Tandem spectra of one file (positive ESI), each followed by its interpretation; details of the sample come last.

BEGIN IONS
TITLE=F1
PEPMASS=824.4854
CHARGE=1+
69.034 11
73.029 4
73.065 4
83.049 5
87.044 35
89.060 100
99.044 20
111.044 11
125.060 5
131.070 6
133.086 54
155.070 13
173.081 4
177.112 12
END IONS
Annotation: Best ion formula, uncertain: C36H74NO19+. Confidence 0.59. tR 3.3 min.
Chance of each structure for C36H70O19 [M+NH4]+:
9% OCCOCCOCCOCCOCCOCCOCCOCCOC1COC2C(OCCOCCOCCOCCOCCOCCOCCO)COC12 (in silico)
3% OCCOCCOCCOCCOCCOCCOCCOCCOCCOC1COC2C(OCCOCCOCCOCCOCCOCCO)COC12 (in silico)
88% not listed

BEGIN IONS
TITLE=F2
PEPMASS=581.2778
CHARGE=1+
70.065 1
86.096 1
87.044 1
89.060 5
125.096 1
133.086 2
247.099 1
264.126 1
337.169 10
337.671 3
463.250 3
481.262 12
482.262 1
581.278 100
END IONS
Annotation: Fragments with one fitting formula: 125.096 C8H13O+, 89.060 C4H9O2+, 87.044 C4H7O2+, 86.096 C5H12N+, 70.065 C4H8N+. tR 3.1 min.

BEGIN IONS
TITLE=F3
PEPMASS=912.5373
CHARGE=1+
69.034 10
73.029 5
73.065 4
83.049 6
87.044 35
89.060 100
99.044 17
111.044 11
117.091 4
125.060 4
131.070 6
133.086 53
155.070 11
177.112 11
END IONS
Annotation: Fragments with one fitting formula: 155.070 C8H11O3+, 111.044 C6H7O2+, 99.044 C5H7O2+, 89.060 C4H9O2+, 87.044 C4H7O2+. tR 3.4 min.

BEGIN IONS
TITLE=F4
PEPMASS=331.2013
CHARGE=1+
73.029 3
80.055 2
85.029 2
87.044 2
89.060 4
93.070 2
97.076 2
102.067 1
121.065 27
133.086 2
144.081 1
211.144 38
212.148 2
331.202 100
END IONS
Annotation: Best ion formula, uncertain: C19H27N2O3+. Confidence 0.77. tR 3.2 min.

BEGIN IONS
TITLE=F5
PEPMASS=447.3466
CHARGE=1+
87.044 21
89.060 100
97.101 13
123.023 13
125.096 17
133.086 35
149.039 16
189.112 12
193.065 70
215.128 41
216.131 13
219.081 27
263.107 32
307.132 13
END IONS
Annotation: Fragments with one fitting formula: 125.096 C8H13O+, 97.101 C7H13+, 89.060 C4H9O2+, 87.044 C4H7O2+. tR 3.2 min.

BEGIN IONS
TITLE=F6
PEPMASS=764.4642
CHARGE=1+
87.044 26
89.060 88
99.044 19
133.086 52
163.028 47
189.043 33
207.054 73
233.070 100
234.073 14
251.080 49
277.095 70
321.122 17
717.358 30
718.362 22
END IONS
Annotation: Best ion formula, uncertain: C34H70NO17+. Another ion of the same compound would help confirm this. Confidence 0.89. tR 3.2 min.

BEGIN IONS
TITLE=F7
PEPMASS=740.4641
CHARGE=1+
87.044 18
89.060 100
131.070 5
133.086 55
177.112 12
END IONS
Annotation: [M+NH4]+ of C32H66O17, probably HO-PEG16-OH, OCCOCCOCCOCCOCCOCCOCCOCCOCCOCCOCCOCCOCCOCCOCCOCCO. Confidence 0.84. tR 3.3 min.
Chance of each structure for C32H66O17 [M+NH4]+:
84% HO-PEG16-OH, OCCOCCOCCOCCOCCOCCOCCOCCOCCOCCOCCOCCOCCOCCOCCOCCO
16% not listed

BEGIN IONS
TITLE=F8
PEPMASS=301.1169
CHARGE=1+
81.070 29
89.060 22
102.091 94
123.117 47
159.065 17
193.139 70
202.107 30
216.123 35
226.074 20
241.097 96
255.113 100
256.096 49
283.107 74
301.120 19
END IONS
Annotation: Mass differences fit H2O to 283.107, CH3NO to 256.096, CH2O2 to 255.113. Ion C16H17N2O4+, likely [M+H]+ of C16H16N2O4; structure open. Confidence 0.71. tR 3.1 min.

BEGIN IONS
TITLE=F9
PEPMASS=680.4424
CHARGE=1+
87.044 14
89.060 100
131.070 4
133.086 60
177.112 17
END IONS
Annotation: Ion C30H66NO15+, likely [M+NH4]+ of C30H62O15; structure open. Confidence 0.87. tR 3.1 min.
Chance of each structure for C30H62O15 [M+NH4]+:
43% CCOCCOCCOCCOCCOCCOCCOCCOCCOCCOCCOCCOCCOCCOCCO
17% OCCOCCOCCOCCOCCOCCOCCCCOCCOCCOCCOCCOCCOCCOCCO
40% not listed

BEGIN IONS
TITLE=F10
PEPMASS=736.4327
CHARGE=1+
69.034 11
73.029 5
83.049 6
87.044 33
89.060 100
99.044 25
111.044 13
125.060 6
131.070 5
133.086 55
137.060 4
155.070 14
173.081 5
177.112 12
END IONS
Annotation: Ion C32H66NO17+, likely [M+NH4]+ of C32H62O17; structure open. Confidence 0.88. tR 3.2 min.
Chance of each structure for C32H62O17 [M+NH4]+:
12% OCCOCCOCCOCCOCCOCCOCCOC1COC2C(OCCOCCOCCOCCOCCOCCO)COC12 (in silico)
88% not listed

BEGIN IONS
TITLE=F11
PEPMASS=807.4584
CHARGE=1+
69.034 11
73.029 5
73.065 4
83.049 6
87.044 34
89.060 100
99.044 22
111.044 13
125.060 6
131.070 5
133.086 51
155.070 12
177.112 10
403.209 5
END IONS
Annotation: Fragments with one fitting formula: 155.070 C8H11O3+, 111.044 C6H7O2+, 99.044 C5H7O2+, 89.060 C4H9O2+, 87.044 C4H7O2+. tR 3.3 min.

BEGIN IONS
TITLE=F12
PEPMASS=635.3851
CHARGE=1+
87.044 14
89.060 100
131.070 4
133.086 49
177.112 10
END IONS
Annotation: [M+H]+ of C28H58O15, probably HO-PEG14-OH, OCCOCCOCCOCCOCCOCCOCCOCCOCCOCCOCCOCCOCCOCCO. Class: Organooxygen compounds. Confidence 0.83. tR 3.1 min.
Chance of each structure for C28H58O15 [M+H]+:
83% HO-PEG14-OH, OCCOCCOCCOCCOCCOCCOCCOCCOCCOCCOCCOCCOCCOCCO
17% not listed

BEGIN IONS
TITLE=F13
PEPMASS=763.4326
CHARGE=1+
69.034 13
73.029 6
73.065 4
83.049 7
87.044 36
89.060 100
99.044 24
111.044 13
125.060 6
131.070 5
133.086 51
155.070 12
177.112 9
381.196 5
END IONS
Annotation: Fragments with one fitting formula: 111.044 C6H7O2+, 99.044 C5H7O2+, 89.060 C4H9O2+, 87.044 C4H7O2+, 69.034 C4H5O+. tR 3.2 min.

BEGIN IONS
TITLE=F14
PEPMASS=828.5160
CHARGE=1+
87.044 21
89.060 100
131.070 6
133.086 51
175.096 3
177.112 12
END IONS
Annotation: [M+NH4]+ of C36H74O19, probably OCCOCCOCCOCCOCCOCCOCCOCCOCCOCCOCCOCCOCCOCCOCCOCCOCCOCCO. Confidence 0.70. tR 3.4 min.
Chance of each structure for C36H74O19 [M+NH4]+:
70% OCCOCCOCCOCCOCCOCCOCCOCCOCCOCCOCCOCCOCCOCCOCCOCCOCCOCCO
30% not listed

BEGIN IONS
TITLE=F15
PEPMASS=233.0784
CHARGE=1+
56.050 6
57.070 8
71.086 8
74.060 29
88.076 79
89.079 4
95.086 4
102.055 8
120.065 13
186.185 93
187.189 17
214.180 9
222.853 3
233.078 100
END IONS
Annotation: Best ion formula, uncertain: C11H14NaO4+. A better scan would help confirm this. tR 3.4 min.

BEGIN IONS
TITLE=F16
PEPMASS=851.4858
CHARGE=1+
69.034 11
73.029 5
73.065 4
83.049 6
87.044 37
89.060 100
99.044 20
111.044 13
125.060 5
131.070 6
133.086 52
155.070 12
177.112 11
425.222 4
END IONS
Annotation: Tentatively Nonaethylene glycol, OCCOCCOCCOCCOCCOCCOCCOCCOCCO (C18H38O10, [2M+Na]+). Another ion of the same compound would help confirm this. Confidence 0.56. tR 3.4 min.

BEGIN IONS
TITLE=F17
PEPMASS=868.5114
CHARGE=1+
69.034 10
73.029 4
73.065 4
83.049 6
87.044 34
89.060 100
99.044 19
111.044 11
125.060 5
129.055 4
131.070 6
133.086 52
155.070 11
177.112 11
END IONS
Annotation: Fragments with one fitting formula: 155.070 C8H11O3+, 111.044 C6H7O2+, 99.044 C5H7O2+, 89.060 C4H9O2+, 87.044 C4H7O2+. tR 3.3 min.

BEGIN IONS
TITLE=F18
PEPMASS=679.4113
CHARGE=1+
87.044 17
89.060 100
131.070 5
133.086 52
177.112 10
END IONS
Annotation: [M+H]+ of C30H62O16, probably HO-PEG15-OH, OCCOCCOCCOCCOCCOCCOCCOCCOCCOCCOCCOCCOCCOCCOCCO. Confidence 0.86. tR 3.2 min.
Chance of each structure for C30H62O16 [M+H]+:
86% HO-PEG15-OH, OCCOCCOCCOCCOCCOCCOCCOCCOCCOCCOCCOCCOCCOCCOCCO
14% not listed

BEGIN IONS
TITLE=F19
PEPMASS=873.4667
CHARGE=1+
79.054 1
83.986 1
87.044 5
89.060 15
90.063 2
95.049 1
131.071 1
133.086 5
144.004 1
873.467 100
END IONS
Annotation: Fragments with one fitting formula: 89.060 C4H9O2+, 87.044 C4H7O2+, 79.054 C6H7+. tR 3.4 min.

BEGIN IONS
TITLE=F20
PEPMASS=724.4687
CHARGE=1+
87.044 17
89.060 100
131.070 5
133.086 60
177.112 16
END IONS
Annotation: Best ion formula, uncertain: C32H70NO16+. Confidence 0.59. tR 3.2 min.
Chance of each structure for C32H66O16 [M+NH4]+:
11% OCCOCCOCCOCCOCCOCCOCCOCCCCOCCOCCOCCOCCOCCOCCOCCO (in silico)
4% CCOCCOCCOCCOCCOCCOCCOCCOCCOCCOCCOCCOCCOCCOCCOCCO
85% not listed

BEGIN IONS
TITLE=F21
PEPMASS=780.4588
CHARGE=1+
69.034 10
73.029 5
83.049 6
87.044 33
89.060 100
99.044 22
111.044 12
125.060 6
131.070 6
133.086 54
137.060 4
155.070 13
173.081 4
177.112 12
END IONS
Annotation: Fragments with one fitting formula: 155.070 C8H11O3+, 111.044 C6H7O2+, 99.044 C5H7O2+, 89.060 C4H9O2+, 87.044 C4H7O2+. tR 3.2 min.

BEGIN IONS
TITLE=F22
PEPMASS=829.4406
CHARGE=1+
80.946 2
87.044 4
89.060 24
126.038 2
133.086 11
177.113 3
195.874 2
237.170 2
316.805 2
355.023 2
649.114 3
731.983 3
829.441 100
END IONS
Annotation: Fragments with one fitting formula: 89.060 C4H9O2+, 87.044 C4H7O2+. tR 3.3 min.

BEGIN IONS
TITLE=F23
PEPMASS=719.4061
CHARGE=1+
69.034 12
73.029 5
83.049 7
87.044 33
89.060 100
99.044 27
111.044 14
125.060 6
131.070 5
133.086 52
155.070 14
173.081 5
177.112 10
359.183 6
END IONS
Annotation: Best ion formula, uncertain: C32H63O17+. Another ion of the same compound would help confirm this. Confidence 0.86. tR 3.2 min.

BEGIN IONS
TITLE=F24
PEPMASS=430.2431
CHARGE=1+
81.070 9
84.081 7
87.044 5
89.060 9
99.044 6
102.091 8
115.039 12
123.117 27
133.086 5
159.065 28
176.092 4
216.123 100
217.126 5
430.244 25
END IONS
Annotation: [M+H]+ of C21H35NO8, probably COC(=O)CCC(=O)OCCN1C(C)(C)CC(OC(=O)CCC(=O)OC)CC1(C)C. Confidence 0.77. tR 3.2 min.
Chance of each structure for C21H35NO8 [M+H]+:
77% COC(=O)CCC(=O)OCCN1C(C)(C)CC(OC(=O)CCC(=O)OC)CC1(C)C
23% not listed

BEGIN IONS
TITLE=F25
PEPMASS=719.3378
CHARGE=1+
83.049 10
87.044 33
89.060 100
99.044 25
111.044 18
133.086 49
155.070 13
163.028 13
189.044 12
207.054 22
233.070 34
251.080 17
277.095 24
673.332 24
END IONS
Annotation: Mass differences fit CH2O2 to 673.332. Fragments with one fitting formula: 155.070 C8H11O3+, 111.044 C6H7O2+, 99.044 C5H7O2+, 89.060 C4H9O2+, 87.044 C4H7O2+. tR 3.1 min.

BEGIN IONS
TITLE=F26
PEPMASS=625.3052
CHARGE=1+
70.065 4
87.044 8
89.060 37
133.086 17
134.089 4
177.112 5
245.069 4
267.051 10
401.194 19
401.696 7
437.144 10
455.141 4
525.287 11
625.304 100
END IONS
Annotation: Fragments with one fitting formula: 89.060 C4H9O2+, 87.044 C4H7O2+, 70.065 C4H8N+. tR 3.2 min.

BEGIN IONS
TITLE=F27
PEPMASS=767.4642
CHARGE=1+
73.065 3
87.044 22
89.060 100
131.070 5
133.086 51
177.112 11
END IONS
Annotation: [M+H]+ of C34H70O18, probably HO-PEG17-OH, OCCOCCOCCOCCOCCOCCOCCOCCOCCOCCOCCOCCOCCOCCOCCOCCOCCO. Confidence 0.80. tR 3.3 min.
Chance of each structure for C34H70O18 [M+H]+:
80% HO-PEG17-OH, OCCOCCOCCOCCOCCOCCOCCOCCOCCOCCOCCOCCOCCOCCOCCOCCOCCO
20% not listed

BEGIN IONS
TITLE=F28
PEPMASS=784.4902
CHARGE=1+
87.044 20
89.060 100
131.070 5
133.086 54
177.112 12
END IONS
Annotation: [M+NH4]+ of C34H70O18, probably HO-PEG17-OH, OCCOCCOCCOCCOCCOCCOCCOCCOCCOCCOCCOCCOCCOCCOCCOCCOCCO. Confidence 0.87. tR 3.3 min.
Chance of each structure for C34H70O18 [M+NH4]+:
87% HO-PEG17-OH, OCCOCCOCCOCCOCCOCCOCCOCCOCCOCCOCCOCCOCCOCCOCCOCCOCCO
13% not listed

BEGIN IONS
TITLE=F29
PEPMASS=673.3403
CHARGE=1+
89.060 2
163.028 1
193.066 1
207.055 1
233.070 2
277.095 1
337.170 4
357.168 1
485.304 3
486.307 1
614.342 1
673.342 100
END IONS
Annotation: Composition C28H58KO15+; not identified further. Another ion of the same compound would help confirm this. tR 3.1 min.

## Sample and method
Organism: Homo sapiens
Instrument: Q Exactive
Study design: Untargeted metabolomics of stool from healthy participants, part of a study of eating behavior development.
Clinical group: healthy
Material: stool
Extract: ethanol-water (9:1)
Method: C18 RP-UHPLC, Q Exactive, positive mode
Project: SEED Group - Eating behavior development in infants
